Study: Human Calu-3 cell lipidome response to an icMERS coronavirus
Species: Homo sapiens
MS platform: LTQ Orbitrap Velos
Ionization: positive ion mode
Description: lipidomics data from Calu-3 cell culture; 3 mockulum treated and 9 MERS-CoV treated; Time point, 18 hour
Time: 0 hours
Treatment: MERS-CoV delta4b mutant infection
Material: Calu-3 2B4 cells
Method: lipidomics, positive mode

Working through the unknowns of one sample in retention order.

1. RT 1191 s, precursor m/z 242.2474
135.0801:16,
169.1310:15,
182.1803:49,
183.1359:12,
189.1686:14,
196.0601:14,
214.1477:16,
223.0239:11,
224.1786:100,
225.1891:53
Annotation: Best ion formula, uncertain: C15H32NO+. This scan alone may not settle the call. Much of the strong signal is not assigned to this ion.

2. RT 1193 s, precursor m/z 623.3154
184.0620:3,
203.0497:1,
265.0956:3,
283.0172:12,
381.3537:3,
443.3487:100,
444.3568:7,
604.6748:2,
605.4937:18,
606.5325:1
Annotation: Ion formula C27H53NaO12P+; adduct and structure open. This scan alone may not settle the call.

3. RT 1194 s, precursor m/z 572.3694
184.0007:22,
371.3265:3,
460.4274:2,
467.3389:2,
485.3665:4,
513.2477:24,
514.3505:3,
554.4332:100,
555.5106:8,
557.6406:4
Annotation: Ion formula C30H55NO7P+; adduct and structure open. This scan alone may not settle the call. Much of the strong signal is not assigned to this ion.

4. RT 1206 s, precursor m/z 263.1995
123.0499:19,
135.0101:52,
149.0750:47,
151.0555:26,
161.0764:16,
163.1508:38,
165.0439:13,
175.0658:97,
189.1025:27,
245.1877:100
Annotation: Ion formula C17H27O2+; adduct and structure open. This scan alone may not settle the call. Much of the strong signal is not assigned to this ion.

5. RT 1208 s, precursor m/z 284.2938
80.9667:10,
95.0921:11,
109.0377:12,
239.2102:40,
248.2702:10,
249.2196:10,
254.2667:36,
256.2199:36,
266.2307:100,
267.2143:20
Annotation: Best ion formula, uncertain: C18H38NO+. Much of the strong signal is not assigned to this ion.

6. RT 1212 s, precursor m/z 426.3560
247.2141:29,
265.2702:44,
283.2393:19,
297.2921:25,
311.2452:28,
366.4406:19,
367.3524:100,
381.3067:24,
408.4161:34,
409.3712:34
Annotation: Ion formula C25H48NO4+; adduct and structure open. This scan alone may not settle the call. Much of the strong signal is not assigned to this ion.

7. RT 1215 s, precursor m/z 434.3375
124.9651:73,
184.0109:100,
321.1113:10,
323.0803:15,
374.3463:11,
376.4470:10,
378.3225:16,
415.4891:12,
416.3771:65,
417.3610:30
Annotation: Ion formula C23H49NO4P+; adduct and structure open. This scan alone may not settle the call.

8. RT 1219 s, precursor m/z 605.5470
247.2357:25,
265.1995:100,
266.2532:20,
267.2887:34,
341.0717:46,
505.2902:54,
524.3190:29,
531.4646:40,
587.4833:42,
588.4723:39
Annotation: Ion formula C39H73O4+; adduct and structure open. This scan alone may not settle the call. Much of the strong signal is not assigned to this ion.

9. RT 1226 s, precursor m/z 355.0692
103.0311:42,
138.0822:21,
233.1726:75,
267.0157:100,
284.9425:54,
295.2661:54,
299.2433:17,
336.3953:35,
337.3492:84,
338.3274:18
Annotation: Reads as siloxane background ion. This scan alone may not settle the call. Estimated probability 0.93.

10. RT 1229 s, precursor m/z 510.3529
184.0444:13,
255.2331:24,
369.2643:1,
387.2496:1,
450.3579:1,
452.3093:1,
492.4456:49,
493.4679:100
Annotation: Best ion formula, uncertain: C25H53NO7P+. Much of the strong signal is not assigned to this ion.

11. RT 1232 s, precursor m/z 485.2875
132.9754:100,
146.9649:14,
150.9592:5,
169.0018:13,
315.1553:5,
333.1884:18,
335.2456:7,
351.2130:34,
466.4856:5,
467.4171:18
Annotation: Best ion formula, uncertain: C29H41O6+. This scan alone may not settle the call.

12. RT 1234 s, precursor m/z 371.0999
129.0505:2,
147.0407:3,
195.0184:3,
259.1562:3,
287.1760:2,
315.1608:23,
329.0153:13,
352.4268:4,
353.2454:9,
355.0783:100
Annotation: Reads as siloxane background ion. This scan alone may not settle the call. Estimated probability 0.93.

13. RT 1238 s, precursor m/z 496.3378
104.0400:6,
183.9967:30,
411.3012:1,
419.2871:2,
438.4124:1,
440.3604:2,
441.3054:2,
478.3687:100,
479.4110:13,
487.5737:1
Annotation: Ion formula C24H51NO7P+; adduct and structure open. This scan alone may not settle the call. Much of the strong signal is not assigned to this ion.

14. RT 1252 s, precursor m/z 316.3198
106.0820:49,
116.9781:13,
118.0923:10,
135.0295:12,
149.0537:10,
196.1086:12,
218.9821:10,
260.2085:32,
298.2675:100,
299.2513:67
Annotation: Best ion formula, uncertain: C19H42NO2+. Much of the strong signal is not assigned to this ion.

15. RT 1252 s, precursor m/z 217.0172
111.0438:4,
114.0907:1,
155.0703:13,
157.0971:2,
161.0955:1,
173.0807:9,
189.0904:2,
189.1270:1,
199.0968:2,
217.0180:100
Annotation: Low-mass fragments fit 111.0438 C6H7O2+.
